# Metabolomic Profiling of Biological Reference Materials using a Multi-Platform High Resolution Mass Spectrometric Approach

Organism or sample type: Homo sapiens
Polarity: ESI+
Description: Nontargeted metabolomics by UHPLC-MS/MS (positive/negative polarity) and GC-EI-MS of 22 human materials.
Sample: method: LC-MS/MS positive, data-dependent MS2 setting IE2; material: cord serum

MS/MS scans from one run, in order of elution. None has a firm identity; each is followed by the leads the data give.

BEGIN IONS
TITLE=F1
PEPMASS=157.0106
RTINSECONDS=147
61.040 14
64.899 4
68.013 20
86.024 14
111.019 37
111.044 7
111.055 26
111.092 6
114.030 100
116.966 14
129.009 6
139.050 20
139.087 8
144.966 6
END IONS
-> Small ions: 111.019 C4H3N2O2+.

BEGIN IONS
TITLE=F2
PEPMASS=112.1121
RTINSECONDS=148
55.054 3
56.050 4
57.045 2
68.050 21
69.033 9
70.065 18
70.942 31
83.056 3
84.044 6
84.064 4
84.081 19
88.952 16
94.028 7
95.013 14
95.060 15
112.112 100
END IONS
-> Ion formula probably C7H14N+.

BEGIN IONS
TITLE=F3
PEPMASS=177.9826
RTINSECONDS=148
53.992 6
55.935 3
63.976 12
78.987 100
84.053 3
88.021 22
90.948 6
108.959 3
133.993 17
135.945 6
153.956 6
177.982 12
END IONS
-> Likely inorganic or metal-containing ion. Confidence 0.80.

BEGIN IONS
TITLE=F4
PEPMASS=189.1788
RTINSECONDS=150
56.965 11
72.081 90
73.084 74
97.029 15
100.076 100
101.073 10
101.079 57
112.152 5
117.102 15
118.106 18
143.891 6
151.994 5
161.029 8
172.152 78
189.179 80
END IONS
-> The ion is C9H22N3O+. What was isolated is the M+1 isotope of that ion.

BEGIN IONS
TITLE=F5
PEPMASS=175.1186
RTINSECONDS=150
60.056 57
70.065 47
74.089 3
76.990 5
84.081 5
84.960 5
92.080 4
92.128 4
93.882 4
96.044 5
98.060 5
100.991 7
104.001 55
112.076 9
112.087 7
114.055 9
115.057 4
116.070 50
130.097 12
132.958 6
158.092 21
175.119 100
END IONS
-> [M+H]+ of C6H14N4O2; a weak lead is Arginine, NC(N)=NCCCC(N)C(=O)O or something close to it. Likely class: Carboxylic acids and derivatives. Confidence 0.60.
Peak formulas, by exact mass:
  70.065: C4H8N+
  84.081: C5H10N+ (CH5N3O2 lost)
  96.044: C5H6NO+ (CH9N3O lost)
  98.060: C5H8NO+ (CH7N3O lost)
  112.087: C5H10N3+ (CH5NO2 lost)
  114.055: C5H8NO2+ (CH7N3 lost)
  116.070: C5H10NO2+ (CH5N3 lost)
  130.097: C5H12N3O+ (CH3NO lost)
  158.092: C6H12N3O2+ (NH3 lost)
  175.119: precursor
Ranked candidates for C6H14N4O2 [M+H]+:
  Arginine, NC(N)=NCCCC(N)C(=O)O: 0.39
  other: 0.61

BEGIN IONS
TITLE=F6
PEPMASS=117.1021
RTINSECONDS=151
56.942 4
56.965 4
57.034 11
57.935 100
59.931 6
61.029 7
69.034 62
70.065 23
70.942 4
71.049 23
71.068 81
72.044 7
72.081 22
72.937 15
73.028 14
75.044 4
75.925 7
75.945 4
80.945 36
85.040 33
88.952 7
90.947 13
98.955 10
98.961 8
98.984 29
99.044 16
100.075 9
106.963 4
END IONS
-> Ion C5H13N2O+, likely [M+H]+ of C5H12N2O; structure open.

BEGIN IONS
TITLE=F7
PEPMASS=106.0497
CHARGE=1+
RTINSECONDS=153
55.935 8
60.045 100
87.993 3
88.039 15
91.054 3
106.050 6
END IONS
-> Likely SERINE, NC(CO)C(=O)O (C3H7NO3, [M+H]+). Confidence 0.81.
Peak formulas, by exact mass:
  60.045: C2H6NO+ (CH2O2 lost)
  88.039: C3H6NO2+ (H2O lost)
  106.050: precursor
Ranked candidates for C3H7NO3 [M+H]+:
  SERINE, NC(CO)C(=O)O: 0.81
  other: 0.19

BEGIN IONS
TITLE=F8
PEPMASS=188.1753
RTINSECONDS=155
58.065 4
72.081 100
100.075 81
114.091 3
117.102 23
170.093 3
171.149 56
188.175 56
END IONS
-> Likely N8-Acetylspermidine, CC(=O)NCCCCNCCCN or a close isomer (C9H21N3O, [M+H]+). Confidence 0.72.
Peak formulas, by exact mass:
  72.081: C4H10N+
  100.075: C5H10NO+ (C4H12N2 lost)
  117.102: C5H13N2O+ (C4H9N lost)
  171.149: C9H19N2O+ (NH3 lost)
  188.175: precursor
Ranked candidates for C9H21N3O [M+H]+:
  N1-Acetylspermidine, CC(=O)NCCCNCCCCN: 0.30
  N8-Acetylspermidine, CC(=O)NCCCCNCCCN: 0.06
  other: 0.64

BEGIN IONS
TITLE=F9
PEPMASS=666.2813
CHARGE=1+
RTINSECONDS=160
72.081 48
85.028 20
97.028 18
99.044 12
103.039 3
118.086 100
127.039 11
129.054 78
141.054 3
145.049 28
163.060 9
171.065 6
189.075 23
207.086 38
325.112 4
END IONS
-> Ion formula probably C25H48NO19+. Confidence 0.56.
Peak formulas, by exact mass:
  85.028: C4H5O2+
  97.028: C5H5O2+
  99.044: C5H7O2+
  127.039: C6H7O3+
  129.054: C6H9O3+
  145.049: C6H9O4+
  163.060: C6H11O5+
  171.065: C8H11O4+
  189.075: C8H13O5+
  207.086: C8H15O6+

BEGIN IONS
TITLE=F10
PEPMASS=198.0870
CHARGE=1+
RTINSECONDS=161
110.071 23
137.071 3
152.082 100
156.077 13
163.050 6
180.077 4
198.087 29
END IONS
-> Likely N-Acetylhistidine, CC(=O)NC(Cc1cnc[nH]1)C(=O)O (C8H11N3O3, [M+H]+). Likely class: Carboxylic acids and derivatives. Confidence 0.90.
Peak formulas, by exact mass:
  110.071: C5H8N3+ histidine immonium
  152.082: C7H10N3O+ (CH2O2 lost)
  156.077: C6H10N3O2+ (C2H2O lost)
  163.050: C8H7N2O2+ (H2O + NH3 lost)
  198.087: precursor
Ranked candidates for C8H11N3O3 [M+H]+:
  N-Acetylhistidine, CC(=O)NC(Cc1cnc[nH]1)C(=O)O: 0.90
  other: 0.10

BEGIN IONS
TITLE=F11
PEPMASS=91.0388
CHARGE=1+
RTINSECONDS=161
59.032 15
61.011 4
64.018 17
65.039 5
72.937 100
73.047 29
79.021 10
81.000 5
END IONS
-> The ion is C3H7O3+. This scan alone may not settle the call. Much of the strong signal is not assigned to this ion.

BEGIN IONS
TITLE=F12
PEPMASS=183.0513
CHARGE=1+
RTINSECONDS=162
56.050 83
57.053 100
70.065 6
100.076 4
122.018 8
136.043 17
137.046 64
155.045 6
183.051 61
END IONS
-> The ion is C5H12NO4S+. What was isolated is the M+1 isotope of that ion.

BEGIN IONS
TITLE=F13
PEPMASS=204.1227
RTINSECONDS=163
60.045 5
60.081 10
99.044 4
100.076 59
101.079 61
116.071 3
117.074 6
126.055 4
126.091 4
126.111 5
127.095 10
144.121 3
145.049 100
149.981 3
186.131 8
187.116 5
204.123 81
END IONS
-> Ion C9H18NO4+, likely [M]+ of C9H18NO4; structure open. Confidence 0.74.
Peak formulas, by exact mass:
  60.045: C2H6NO+
  60.081: C3H10N+
  100.076: C5H10NO+
  145.049: C6H9O4+ (C3H9N lost)
  204.123: precursor
Ranked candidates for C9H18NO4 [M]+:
  Succinylmonocholine, C[N+](C)(C)CCOC(=O)CCC(=O)O: 0.39
  other: 0.61

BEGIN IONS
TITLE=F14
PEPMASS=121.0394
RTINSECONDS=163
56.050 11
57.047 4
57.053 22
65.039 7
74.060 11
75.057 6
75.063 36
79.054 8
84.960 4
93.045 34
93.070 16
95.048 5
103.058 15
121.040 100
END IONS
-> The ion is C6H5N2O+.

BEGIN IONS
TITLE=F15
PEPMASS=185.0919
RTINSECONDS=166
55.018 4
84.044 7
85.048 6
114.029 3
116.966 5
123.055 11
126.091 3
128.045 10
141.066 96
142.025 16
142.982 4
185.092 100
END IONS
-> Ion C8H13N2O3+, likely [M+H]+ of C8H12N2O3; structure open. Confidence 0.87.
Peak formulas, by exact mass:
  84.044: C4H6NO+
  123.055: C6H7N2O+ (C2H6O2 lost)
  141.066: C6H9N2O2+ (C2H4O lost)
  185.092: precursor
Ranked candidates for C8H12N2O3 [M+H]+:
  Cc1cc(C(=O)OCCO)nn1C (in silico): 0.20
  other: 0.80

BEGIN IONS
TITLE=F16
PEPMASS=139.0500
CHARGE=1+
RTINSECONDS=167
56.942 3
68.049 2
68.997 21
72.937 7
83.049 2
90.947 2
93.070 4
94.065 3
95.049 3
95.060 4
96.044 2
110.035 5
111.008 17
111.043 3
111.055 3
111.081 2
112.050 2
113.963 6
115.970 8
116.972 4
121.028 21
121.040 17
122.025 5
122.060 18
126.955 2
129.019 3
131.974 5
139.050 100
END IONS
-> Ion C6H7N2O2+, likely [M+H]+ of C6H6N2O2; structure open.

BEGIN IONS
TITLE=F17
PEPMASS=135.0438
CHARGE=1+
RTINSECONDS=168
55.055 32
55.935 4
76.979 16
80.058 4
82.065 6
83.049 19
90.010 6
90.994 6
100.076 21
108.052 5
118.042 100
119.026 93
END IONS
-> The ion is C8H7O2+.

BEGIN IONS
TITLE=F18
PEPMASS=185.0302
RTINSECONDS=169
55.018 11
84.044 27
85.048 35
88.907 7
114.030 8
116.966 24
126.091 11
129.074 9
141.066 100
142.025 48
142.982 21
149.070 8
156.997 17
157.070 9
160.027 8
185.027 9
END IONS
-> The ion is C5H5N4O4+. This scan alone may not settle the call.

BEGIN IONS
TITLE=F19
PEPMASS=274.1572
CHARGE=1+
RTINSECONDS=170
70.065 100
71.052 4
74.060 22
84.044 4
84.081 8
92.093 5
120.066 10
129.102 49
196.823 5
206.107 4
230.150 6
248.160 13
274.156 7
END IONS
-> Small ions: 129.102 C6H13N2O+, 84.081 C5H10N+, 74.060 C3H8NO+, 70.065 C4H8N+. Commonly read as 70.065 (proline immonium), though other structures fit.
